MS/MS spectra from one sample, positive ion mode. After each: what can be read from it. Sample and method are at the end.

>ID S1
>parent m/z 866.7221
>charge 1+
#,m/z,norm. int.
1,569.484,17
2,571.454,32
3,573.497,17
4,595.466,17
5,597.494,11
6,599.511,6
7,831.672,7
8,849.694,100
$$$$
Ion C55H96NO6+, likely [M+NH4]+ of C55H92O6; structure open. Class: Glycerolipids. A better scan would help confirm this. It comes off at 1557 s.
Peak formulas, by exact mass: 849.694 C55H93O6+

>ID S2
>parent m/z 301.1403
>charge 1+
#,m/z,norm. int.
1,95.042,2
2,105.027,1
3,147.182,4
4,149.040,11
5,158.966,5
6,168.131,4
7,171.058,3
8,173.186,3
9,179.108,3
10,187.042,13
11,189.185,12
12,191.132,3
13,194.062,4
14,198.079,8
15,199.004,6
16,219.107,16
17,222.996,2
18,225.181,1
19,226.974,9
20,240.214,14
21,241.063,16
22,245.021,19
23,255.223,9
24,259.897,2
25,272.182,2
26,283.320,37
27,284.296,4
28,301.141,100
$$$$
Tentative composition C16H22NaO4+. A better scan would help confirm this. It comes off at 1558 s.

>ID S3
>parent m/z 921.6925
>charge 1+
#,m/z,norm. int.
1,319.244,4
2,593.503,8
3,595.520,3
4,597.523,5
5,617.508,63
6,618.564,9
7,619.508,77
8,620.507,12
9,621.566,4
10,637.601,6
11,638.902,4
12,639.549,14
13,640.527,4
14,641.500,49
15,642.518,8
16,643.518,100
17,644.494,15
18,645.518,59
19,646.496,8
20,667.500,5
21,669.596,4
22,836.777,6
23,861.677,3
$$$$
Tentative composition C59H94NaO6+. A better scan would help confirm this. It comes off at 1558 s.

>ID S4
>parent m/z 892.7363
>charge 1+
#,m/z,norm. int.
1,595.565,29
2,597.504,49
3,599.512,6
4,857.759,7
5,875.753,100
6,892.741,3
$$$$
Tentative composition C57H98NO6+. A better scan would help confirm this. Much of the strong signal is not assigned to this ion. It comes off at 1559 s.

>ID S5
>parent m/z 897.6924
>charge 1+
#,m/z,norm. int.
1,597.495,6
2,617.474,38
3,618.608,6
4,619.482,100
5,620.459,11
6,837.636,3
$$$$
Ion formula C57H94NaO6+; adduct and structure open. A better scan would help confirm this. It comes off at 1561 s.

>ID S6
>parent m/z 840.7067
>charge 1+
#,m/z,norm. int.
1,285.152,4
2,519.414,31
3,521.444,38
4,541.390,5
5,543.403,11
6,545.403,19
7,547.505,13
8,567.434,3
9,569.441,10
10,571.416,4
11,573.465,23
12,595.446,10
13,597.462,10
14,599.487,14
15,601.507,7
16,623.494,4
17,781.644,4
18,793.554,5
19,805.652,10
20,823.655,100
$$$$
Tentative composition C53H94NO6+. Much of the strong signal is not assigned to this ion. It comes off at 1565 s.

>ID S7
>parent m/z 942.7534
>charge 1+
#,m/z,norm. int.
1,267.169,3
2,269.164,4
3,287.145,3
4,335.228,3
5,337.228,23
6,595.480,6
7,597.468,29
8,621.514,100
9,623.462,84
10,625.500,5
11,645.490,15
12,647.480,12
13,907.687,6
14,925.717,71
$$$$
Tentative composition C61H100NO6+. A better scan would help confirm this. It comes off at 1567 s.

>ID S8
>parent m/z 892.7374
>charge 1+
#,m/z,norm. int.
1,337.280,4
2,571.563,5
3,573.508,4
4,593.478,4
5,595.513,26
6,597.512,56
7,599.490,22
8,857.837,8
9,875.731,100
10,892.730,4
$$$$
Tentative composition C57H98NO6+. A better scan would help confirm this. It comes off at 1568 s.

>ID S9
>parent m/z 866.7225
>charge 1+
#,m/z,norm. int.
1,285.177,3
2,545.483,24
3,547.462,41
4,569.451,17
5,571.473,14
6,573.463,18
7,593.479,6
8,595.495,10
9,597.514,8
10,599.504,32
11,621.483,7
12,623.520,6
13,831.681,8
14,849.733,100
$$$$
Ion formula C55H96NO6+; adduct and structure open. It comes off at 1569 s.

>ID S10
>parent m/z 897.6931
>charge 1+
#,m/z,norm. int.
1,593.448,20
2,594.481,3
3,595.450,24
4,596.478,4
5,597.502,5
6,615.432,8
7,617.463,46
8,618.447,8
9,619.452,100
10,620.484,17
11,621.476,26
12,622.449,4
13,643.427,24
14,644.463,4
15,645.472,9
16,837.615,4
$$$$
Ion formula C57H94NaO6+; adduct and structure open. A better scan would help confirm this. It comes off at 1572 s.

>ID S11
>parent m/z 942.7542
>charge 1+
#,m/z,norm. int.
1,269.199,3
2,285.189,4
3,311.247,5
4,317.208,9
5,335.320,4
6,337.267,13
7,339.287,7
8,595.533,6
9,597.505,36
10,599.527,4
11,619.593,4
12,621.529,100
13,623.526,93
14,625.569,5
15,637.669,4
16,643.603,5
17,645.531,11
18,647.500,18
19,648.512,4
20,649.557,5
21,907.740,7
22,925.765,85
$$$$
Tentative composition C61H100NO6+. Class: Glycerolipids. It comes off at 1575 s.
Peak formulas, by exact mass: 649.557 C44H73O3+ | 645.531 C40H71NO5+• | 643.603 C43H79O3+ | 625.569 C46H73+ | 621.529 C45H67N+•

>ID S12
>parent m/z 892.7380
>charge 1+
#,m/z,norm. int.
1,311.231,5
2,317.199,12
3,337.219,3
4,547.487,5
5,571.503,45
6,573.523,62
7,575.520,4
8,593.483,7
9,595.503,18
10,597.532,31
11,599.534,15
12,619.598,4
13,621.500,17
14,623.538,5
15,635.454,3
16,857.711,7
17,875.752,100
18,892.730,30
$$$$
Tentative composition C57H98NO6+. It comes off at 1577 s.

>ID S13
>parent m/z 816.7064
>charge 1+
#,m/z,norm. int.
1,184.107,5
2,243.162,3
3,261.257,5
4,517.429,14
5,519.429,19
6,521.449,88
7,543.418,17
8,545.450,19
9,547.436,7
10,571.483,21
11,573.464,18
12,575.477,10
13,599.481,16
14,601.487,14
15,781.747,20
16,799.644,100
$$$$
Tentative composition C51H94NO6+. Much of the strong signal is not assigned to this ion. It comes off at 1581 s.

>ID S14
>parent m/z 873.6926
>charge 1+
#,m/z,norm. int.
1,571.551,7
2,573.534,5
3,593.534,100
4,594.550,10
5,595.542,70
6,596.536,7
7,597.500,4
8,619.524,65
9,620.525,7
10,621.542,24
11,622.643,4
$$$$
Ion formula C55H94NaO6+; adduct and structure open. A better scan would help confirm this. It comes off at 1581 s.

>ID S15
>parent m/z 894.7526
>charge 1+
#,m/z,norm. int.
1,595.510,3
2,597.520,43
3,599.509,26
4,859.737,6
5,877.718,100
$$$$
Tentative composition C57H100NO6+. It comes off at 1585 s.

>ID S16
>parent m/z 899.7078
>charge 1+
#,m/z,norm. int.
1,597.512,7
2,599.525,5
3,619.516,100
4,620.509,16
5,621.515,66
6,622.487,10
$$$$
Tentative composition C57H96NaO6+. Another ion of the same compound would help confirm this. It comes off at 1585 s.

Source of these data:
Organism: Homo sapiens
Acquired on: LTQ Velos ETD
This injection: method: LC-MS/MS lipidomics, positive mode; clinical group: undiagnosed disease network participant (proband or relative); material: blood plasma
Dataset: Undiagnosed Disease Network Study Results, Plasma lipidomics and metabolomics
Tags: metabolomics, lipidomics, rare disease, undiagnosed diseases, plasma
